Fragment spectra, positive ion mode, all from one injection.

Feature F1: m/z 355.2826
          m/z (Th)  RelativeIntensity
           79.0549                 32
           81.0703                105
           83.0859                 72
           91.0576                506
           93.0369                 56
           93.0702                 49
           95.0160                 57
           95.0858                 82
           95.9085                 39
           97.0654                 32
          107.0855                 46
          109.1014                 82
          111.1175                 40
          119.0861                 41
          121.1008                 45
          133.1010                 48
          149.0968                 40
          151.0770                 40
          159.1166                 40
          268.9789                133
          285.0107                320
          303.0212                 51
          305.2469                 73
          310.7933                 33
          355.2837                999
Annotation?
Ion formula C19H40NaO4+; adduct and structure open. Another ion of the same compound would help confirm this. It comes off at 11.2 min.

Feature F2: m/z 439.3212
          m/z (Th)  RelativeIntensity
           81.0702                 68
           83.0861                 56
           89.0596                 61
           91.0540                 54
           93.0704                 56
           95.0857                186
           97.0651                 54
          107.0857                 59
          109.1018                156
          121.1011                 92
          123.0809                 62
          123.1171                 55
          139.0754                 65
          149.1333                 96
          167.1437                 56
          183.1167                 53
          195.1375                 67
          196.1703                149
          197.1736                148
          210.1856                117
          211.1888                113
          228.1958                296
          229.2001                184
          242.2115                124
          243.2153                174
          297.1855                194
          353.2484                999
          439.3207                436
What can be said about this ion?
Ion formula probably C29H43O3+. It comes off at 11.2 min.
Assigned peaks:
- m/z 81.0702 C6H9+
- m/z 83.0861 C6H11+
- m/z 91.0540 C7H7+
- m/z 93.0704 C7H9+
- m/z 95.0857 C7H11+
- m/z 97.0651 C6H9O+
- m/z 107.0857 C8H11+
- m/z 109.1018 C8H13+
- m/z 121.1011 C9H13+
- m/z 123.0809 C8H11O+
- m/z 123.1171 C9H15+
- m/z 139.0754 C8H11O2+
- m/z 149.1333 C11H17+
- m/z 167.1437 C11H19O+
- m/z 183.1167 C14H15+
- m/z 195.1375 C12H19O2+
- m/z 297.1855 C20H25O2+
- m/z 353.2484 C24H33O2+ loss of C5H10O
- m/z 439.3207 C29H43O3+ precursor

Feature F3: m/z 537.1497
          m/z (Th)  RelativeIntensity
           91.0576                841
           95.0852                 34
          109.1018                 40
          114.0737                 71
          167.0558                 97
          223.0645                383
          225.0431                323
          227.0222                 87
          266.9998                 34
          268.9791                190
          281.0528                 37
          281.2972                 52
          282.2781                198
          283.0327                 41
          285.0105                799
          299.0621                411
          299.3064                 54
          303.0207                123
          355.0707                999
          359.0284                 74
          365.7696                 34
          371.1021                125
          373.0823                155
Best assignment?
Reads as siloxane background ion. It comes off at 11.2 min.

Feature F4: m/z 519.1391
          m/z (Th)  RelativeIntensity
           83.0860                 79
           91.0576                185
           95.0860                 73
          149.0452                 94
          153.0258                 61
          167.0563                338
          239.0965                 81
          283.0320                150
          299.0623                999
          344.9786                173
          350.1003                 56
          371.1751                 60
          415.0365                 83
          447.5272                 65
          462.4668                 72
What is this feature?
Reads as siloxane background ion. It comes off at 11.2 min.

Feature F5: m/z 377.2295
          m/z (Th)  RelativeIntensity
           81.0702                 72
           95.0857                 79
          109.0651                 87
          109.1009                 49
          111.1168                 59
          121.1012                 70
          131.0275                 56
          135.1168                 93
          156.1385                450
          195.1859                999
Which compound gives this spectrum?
By mass alone: 156.1385 C9H18NO+, 135.1168 C10H15+, 121.1012 C9H13+, 111.1168 C8H15+, 109.0651 C7H9O+, 95.0857 C7H11+, 81.0702 C6H9+. Tentative formulas, best first: C17H33N2O7+ 0.30; C18H37N2O2S2+ 0.11. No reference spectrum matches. It comes off at 11.3 min.

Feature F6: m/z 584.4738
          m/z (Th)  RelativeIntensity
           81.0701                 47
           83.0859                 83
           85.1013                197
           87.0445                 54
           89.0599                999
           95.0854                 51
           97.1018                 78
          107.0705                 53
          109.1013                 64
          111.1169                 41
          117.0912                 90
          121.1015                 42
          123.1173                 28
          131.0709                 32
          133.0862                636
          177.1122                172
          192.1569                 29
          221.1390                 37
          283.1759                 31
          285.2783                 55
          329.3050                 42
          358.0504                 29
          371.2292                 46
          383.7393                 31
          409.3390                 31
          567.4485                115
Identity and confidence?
Tentatively CCCCCCCCCCCCCCOCCOCCOCCOCCOCCOCCOCCOCCO or a related isomer (C30H62O9, [M+NH4]+). It comes off at 11.4 min.
Assigned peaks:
- m/z 81.0701 C6H9+
- m/z 83.0859 C6H11+
- m/z 85.1013 C6H13+
- m/z 87.0445 C4H7O2+
- m/z 89.0599 C4H9O2+
- m/z 95.0854 C7H11+
- m/z 97.1018 C7H13+
- m/z 107.0705 C4H11O3+
- m/z 109.1013 C8H13+
- m/z 111.1169 C8H15+
- m/z 117.0912 C6H13O2+
- m/z 121.1015 C9H13+
- m/z 133.0862 C6H13O3+
- m/z 177.1122 C8H17O4+
- m/z 285.2783 C18H37O2+
- m/z 371.2292 C16H35O9+
- m/z 567.4485 C30H63O9+ loss of NH3
Candidates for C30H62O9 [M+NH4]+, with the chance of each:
- 0.65 CCCCCCCCCCCCCCOCCOCCOCCOCCOCCOCCOCCOCCO
- 0.35 not listed

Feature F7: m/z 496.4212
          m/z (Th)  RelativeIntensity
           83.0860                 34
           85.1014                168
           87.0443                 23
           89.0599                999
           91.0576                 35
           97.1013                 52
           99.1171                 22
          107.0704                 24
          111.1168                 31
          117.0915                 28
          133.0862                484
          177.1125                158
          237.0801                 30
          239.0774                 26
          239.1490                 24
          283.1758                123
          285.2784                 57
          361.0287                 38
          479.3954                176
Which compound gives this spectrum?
Tentatively 3,6,9,12,15,18-Hexaoxadotriacontan-1-ol, CCCCCCCCCCCCCCOCCOCCOCCOCCOCCOCCO or a related isomer (C26H54O7, [M+NH4]+). Class: Organooxygen compounds. It comes off at 11.4 min.
Assigned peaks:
- m/z 85.1014 C6H13+
- m/z 97.1013 C7H13+
- m/z 283.1758 C12H27O7+
- m/z 479.3954 C26H55O7+ loss of NH3
Candidates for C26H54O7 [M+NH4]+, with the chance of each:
- 0.59 3,6,9,12,15,18-Hexaoxadotriacontan-1-ol, CCCCCCCCCCCCCCOCCOCCOCCOCCOCCOCCO
- 0.41 not listed

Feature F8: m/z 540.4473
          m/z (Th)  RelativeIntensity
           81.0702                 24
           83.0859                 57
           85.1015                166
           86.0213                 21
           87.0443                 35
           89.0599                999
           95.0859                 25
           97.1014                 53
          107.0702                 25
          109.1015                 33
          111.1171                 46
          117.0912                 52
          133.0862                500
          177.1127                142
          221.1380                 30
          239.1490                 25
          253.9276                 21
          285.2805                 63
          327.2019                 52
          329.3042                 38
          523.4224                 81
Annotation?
Tentatively CCCCCCCCCCCCCCOCCOCCOCCOCCOCCOCCOCCO or a related isomer (C28H58O8, [M+NH4]+). It comes off at 11.4 min.
Assigned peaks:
- m/z 83.0859 C6H11+
- m/z 85.1015 C6H13+
- m/z 97.1014 C7H13+
- m/z 111.1171 C8H15+
- m/z 117.0912 C6H13O2+
- m/z 285.2805 C18H37O2+
- m/z 327.2019 C14H31O8+
- m/z 523.4224 C28H59O8+ loss of NH3
Candidates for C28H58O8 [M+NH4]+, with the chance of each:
- 0.52 CCCCCCCCCCCCCCOCCOCCOCCOCCOCCOCCOCCO
- 0.48 not listed

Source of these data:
Source given for the study: environmental samples
Mass spectrometer: Q Exactive
Sample: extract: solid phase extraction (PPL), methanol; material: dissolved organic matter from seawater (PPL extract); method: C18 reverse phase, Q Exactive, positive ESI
Data set: Lab ETNP 2017 and 2018
